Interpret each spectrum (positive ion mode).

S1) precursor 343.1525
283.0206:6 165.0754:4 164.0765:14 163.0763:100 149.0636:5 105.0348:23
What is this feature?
The ion is C20H23O5+. A better scan would help confirm this. Eluted at 1.1 min.

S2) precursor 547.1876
526.5009:3 504.6850:4 469.0546:4 408.0566:3 407.7193:4 404.1330:3 360.8708:3 338.1131:16 337.1046:100 331.3499:3 314.9962:3 288.7784:4 233.0798:24[C13H13O4+] 127.1066:4 115.9669:3
Annotation?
Ion formula probably C30H31N2O6S+. A better scan would help confirm this. Confidence 0.54. Eluted at 1.1 min.

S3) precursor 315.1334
150.0627:12 149.0598:100[C9H9O2+] 105.0332:11[C7H5O+]
Best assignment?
Ion formula probably C17H19N2O4+. This spectrum alone may not be enough to confirm it. Confidence 0.63. Eluted at 1.5 min.

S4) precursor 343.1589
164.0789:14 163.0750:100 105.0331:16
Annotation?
Candidate ion formulas, none certain: C13H27O10+ 0.09. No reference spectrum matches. Eluted at 1.5 min.

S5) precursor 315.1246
150.0648:12 149.0596:100[C9H9O2+] 105.0335:10[C7H5O+]
Which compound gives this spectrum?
Tentatively Diethylene glycol dibenzoate, O=C(OCCOCCOC(=O)c1ccccc1)c1ccccc1 (C18H18O5, [M+H]+). Confidence 0.62. Eluted at 1.6 min.
Chance of each structure for C18H18O5 [M+H]+: Diethylene glycol dibenzoate, O=C(OCCOCCOC(=O)c1ccccc1)c1ccccc1: 62% | something else: 38%

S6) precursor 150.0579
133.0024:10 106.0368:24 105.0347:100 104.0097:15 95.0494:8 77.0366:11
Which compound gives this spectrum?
Ion formula probably C5H12NO2S+. A better scan would help confirm this. Eluted at 1.8 min.

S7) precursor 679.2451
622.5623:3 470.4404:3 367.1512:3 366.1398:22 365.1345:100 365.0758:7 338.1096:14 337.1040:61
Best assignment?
Ion formula probably C35H35N8O5S+. A better scan would help confirm this. Confidence 0.70. Eluted at 1.9 min.
Chance of each structure for C35H34N8O5S [M+H]+: [C-]#[N+]C(=Cc1cc2c(s1)-c1ccc(N(C)CCOC(=O)NCc3ccc(COc4nc(N)nc5nc[nH]c45)cc3)cc1C2(C)C)C(=O)OC: 19% | COC(=O)C(C#N)=Cc1cc2c(s1)-c1ccc(N(C)CCOC(=O)NCc3ccc(COc4nc(N)nc5nc[nH]c45)cc3)cc1C2(C)C: 10% | something else: 71%

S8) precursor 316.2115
316.2113:18[C16H30NO5+ precursor] 150.0629:12 149.0594:100[C9H9O2+] 105.0342:6[C7H5O+] 102.0905:6[C5H12NO+]
Identity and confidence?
Ion formula probably C16H30NO5+. A better scan would help confirm this. Confidence 0.85. Eluted at 2.0 min.

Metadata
MS platform: maXis
Study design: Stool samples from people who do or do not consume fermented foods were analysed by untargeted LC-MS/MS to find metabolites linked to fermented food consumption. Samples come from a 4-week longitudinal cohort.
Run details: run type: blank
Data set: Danone fermentation study
